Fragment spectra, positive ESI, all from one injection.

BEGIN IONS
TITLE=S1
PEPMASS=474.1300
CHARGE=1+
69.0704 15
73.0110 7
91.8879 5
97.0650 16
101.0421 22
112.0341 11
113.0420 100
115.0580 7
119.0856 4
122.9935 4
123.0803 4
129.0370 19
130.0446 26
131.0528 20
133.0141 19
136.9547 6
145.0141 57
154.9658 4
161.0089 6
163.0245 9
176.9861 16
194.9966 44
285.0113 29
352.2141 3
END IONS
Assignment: Low-mass fragments fit 97.0650 C6H9O+, 69.0704 C5H9+. Formula: undetermined. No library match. RT 650 s.

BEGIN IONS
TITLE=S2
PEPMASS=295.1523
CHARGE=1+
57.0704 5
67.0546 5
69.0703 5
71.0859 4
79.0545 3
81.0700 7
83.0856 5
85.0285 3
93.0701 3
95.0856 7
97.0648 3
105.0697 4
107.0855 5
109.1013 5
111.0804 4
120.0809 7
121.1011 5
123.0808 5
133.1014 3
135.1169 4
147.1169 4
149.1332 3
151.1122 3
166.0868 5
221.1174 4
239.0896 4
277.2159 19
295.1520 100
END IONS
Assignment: Mass differences fit C4H8 to 239.0896. Low-mass fragments fit 151.1122 C10H15O+, 147.1169 C11H15+, 135.1169 C10H15+, 133.1014 C10H13+, 123.0808 C8H11O+, 121.1011 C9H13+, 120.0809 C8H10N+, 111.0804 C7H11O+, 109.1013 C8H13+, 107.0855 C8H11+, 105.0697 C8H9+, 97.0648 C6H9O+, 95.0856 C7H11+, 93.0701 C7H9+, 85.0285 C4H5O2+, 83.0856 C6H11+, 81.0700 C6H9+, 79.0545 C6H7+, 71.0859 C5H11+, 69.0703 C5H9+, 67.0546 C5H7+, 57.0704 C4H9+. Possible markers: 120.0809 (phenylalanine immonium). Formula: undetermined. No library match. RT 685 s.

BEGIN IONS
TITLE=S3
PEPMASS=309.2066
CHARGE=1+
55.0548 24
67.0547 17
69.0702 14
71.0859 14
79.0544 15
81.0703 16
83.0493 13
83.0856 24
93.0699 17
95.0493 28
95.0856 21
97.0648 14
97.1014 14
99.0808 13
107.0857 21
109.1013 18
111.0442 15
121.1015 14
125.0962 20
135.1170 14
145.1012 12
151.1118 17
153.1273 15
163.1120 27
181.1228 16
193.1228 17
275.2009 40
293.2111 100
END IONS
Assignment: Composition C18H29O4+; not identified further. RT 598 s.
Peak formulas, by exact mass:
  193.1228 C12H17O2+
  181.1228 C11H17O2+
  163.1120 C11H15O+
  153.1273 C10H17O+
  151.1118 C10H15O+
  145.1012 C11H13+
  135.1170 C10H15+
  125.0962 C8H13O+
  121.1015 C9H13+
  111.0442 C6H7O2+
  109.1013 C8H13+
  107.0857 C8H11+
  99.0808 C6H11O+
  97.1014 C7H13+
  97.0648 C6H9O+
  95.0856 C7H11+
  95.0493 C6H7O+
  93.0699 C7H9+
  83.0856 C6H11+
  83.0493 C5H7O+
  81.0703 C6H9+
  79.0544 C6H7+
  71.0859 C5H11+
  69.0702 C5H9+
  67.0547 C5H7+
  55.0548 C4H7+

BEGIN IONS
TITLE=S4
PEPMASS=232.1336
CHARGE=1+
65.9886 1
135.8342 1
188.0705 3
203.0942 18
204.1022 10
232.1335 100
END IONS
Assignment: [M+H]+ of C14H17NO2, probably 7-Diethylamino-4-methylcoumarin, CCN(CC)c1ccc2c(C)cc(=O)oc2c1. Class: Coumarins and derivatives. RT 661 s.
Peak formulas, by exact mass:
  232.1335 C14H18NO2+ precursor
  204.1022 C12H14NO2+ (loss of C2H4)
  203.0942 C12H13NO2+•
  188.0705 C11H10NO2+ (loss of C3H8)
Candidates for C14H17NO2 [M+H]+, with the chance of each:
  7-Diethylamino-4-methylcoumarin, CCN(CC)c1ccc2c(C)cc(=O)oc2c1 (0.86)
  not listed (0.14)

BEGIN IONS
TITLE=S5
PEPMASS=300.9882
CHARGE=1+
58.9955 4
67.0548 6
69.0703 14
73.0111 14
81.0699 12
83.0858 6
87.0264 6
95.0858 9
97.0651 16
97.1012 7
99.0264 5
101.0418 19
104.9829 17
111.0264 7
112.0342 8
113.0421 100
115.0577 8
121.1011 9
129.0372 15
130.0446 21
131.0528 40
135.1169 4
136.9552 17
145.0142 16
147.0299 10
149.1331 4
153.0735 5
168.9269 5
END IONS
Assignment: Low-mass fragments fit 97.1012 C7H13+, 97.0651 C6H9O+, 95.0858 C7H11+, 83.0858 C6H11+, 81.0699 C6H9+, 69.0703 C5H9+, 67.0548 C5H7+. Formula: undetermined. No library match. RT 700 s.

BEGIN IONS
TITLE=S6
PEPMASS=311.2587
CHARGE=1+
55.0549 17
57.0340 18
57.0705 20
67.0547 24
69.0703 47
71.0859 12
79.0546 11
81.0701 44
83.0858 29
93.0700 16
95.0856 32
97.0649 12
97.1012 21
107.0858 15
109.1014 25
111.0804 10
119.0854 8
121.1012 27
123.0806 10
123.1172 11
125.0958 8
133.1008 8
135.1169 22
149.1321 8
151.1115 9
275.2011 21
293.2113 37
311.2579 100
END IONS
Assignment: Tentatively the lipid MG 16:1 (C19H36O4, [M+H-H2O]+). RT 665 s.
Peak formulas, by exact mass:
  311.2579 C19H35O3+ precursor
  151.1115 C10H15O+
  149.1321 C11H17+
  135.1169 C10H15+
  133.1008 C10H13+
  125.0958 C8H13O+
  123.1172 C9H15+
  123.0806 C8H11O+
  121.1012 C9H13+
  119.0854 C9H11+
  111.0804 C7H11O+
  109.1014 C8H13+
  107.0858 C8H11+
  97.1012 C7H13+
  97.0649 C6H9O+
  95.0856 C7H11+
  93.0700 C7H9+
  83.0858 C6H11+
  81.0701 C6H9+
  79.0546 C6H7+
  71.0859 C5H11+
  69.0703 C5H9+
  67.0547 C5H7+
  57.0705 C4H9+
  57.0340 C3H5O+
  55.0549 C4H7+

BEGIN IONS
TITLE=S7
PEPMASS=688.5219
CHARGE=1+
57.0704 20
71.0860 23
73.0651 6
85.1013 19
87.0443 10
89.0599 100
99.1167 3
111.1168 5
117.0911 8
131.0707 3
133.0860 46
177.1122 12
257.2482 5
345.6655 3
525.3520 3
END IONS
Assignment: Tentatively CCCCCCCCCCCCOCCOCCOCCOCCOCCOCCOCCOCCOCCOCCOCCO or a related isomer (C34H70O12, [M+NH4]+). RT 729 s.
Peak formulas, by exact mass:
  257.2482 C16H33O2+
  177.1122 C8H17O4+
  133.0860 C6H13O3+
  117.0911 C6H13O2+
  111.1168 C8H15+
  89.0599 C4H9O2+
  87.0443 C4H7O2+
  85.1013 C6H13+
  73.0651 C4H9O+
  71.0860 C5H11+
  57.0704 C4H9+
Candidates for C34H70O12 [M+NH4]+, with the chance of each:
  CCCCCCCCCCCCOCCOCCOCCOCCOCCOCCOCCOCCOCCOCCOCCO (0.57)
  not listed (0.43)

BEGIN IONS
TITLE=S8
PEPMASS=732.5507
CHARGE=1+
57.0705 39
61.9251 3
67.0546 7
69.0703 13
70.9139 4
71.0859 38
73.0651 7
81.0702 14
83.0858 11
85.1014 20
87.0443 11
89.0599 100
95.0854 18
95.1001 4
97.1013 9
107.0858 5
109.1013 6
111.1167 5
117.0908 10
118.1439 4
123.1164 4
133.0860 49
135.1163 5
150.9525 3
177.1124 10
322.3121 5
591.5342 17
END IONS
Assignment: Tentatively CCCCCCCCCCCCOCCOCCOCCOCCOCCOCCOCCOCCOCCOCCOCCOCCO or a related isomer (C36H74O13, [M+NH4]+). RT 728 s.
Peak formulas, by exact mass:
  177.1124 C8H17O4+
  135.1163 C10H15+
  133.0860 C6H13O3+
  123.1164 C9H15+
  117.0908 C6H13O2+
  111.1167 C8H15+
  109.1013 C8H13+
  107.0858 C8H11+
  97.1013 C7H13+
  95.0854 C7H11+
  89.0599 C4H9O2+
  87.0443 C4H7O2+
  85.1014 C6H13+
  83.0858 C6H11+
  81.0702 C6H9+
  73.0651 C4H9O+
  71.0859 C5H11+
  69.0703 C5H9+
  67.0546 C5H7+
  57.0705 C4H9+
Candidates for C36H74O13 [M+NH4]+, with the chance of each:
  CCCCCCCCCCCCOCCOCCOCCOCCOCCOCCOCCOCCOCCOCCOCCOCCO (0.45)
  not listed (0.55)

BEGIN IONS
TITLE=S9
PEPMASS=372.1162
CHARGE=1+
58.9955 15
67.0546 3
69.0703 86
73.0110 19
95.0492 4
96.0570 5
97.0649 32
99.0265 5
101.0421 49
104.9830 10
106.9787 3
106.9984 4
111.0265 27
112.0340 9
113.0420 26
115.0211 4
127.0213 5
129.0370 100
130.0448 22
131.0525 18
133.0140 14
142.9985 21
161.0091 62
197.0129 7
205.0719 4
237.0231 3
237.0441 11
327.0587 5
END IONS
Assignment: Low-mass fragments fit 97.0649 C6H9O+, 69.0703 C5H9+. Formula: undetermined. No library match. RT 584 s.

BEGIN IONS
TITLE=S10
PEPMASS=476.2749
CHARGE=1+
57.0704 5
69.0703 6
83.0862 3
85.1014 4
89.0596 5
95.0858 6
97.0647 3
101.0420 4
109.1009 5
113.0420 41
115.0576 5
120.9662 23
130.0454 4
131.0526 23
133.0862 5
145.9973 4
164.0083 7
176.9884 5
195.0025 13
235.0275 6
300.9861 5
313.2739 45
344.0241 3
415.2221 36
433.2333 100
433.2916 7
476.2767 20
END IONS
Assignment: Tentatively the lipid LPE 16:0 (C21H44NO7P, [M+Na]+). RT 690 s.
Peak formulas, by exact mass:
  476.2767 C21H44NNaO7P+ precursor
  433.2333 C19H39NaO7P+ (loss of C2H5N)
  415.2221 C19H37NaO6P+ (loss of C2H7NO)
  313.2739 C19H37O3+
  195.0025 C3H9NaO6P+
  164.0083 C2H8NNaO4P+
  133.0862 C6H13O3+
  109.1009 C8H13+
  95.0858 C7H11+
  89.0596 C4H9O2+
  85.1014 C6H13+
  69.0703 C5H9+
  57.0704 C4H9+

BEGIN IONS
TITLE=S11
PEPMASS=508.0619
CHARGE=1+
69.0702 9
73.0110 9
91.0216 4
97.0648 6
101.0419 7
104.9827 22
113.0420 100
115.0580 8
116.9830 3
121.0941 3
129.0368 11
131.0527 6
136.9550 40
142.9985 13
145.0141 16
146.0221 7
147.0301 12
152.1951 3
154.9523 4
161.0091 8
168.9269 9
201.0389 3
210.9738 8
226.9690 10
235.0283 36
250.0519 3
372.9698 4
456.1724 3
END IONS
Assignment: Low-mass fragments fit 97.0648 C6H9O+, 69.0702 C5H9+. Formula: undetermined. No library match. RT 699 s.

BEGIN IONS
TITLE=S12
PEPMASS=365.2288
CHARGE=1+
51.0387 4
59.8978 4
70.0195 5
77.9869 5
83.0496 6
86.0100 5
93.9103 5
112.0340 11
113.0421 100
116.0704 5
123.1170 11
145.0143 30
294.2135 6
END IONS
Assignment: Low-mass fragments fit 123.1170 C9H15+, 83.0496 C5H7O+. Formula: undetermined. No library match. RT 541 s.

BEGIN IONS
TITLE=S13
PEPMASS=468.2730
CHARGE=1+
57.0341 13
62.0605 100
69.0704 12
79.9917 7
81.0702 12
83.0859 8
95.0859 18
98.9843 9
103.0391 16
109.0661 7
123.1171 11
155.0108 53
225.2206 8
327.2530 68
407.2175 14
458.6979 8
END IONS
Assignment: Probably PE 16:0, C21H42NO8P, as [M+H]+. RT 646 s.
Peak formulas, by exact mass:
  327.2530 C19H35O4+
  155.0108 C3H8O5P+
  123.1171 C9H15+
  103.0391 C4H7O3+
  98.9843 H4O4P+
  95.0859 C7H11+
  83.0859 C6H11+
  81.0702 C6H9+
  69.0704 C5H9+
  62.0605 C2H8NO+
  57.0341 C3H5O+

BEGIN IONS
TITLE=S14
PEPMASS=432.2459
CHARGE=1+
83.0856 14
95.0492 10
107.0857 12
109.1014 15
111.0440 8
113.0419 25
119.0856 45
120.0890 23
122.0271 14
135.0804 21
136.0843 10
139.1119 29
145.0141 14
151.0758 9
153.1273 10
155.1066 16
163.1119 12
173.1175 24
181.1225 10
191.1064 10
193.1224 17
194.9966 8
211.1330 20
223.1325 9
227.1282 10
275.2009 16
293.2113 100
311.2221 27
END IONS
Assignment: Low-mass fragments fit 173.1175 C9H17O3+, 163.1119 C11H15O+, 155.1066 C9H15O2+, 153.1273 C10H17O+, 151.0758 C9H11O2+, 139.1119 C9H15O+, 135.0804 C9H11O+, 119.0856 C9H11+, 111.0440 C6H7O2+, 109.1014 C8H13+, 107.0857 C8H11+, 95.0492 C6H7O+, 83.0856 C6H11+. Formula: undetermined. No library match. RT 554 s.

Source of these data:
Source given for the study: 818|Bacteroides thetaiotaomicron
Acquired on: Q Exactive
Sample metadata: extract: C18 SPE, methanol-water (1:1); medium: PSB; time: 0 h; treatment: Onions extract; method: C18 reverse phase, positive mode, Q Exactive
Dataset: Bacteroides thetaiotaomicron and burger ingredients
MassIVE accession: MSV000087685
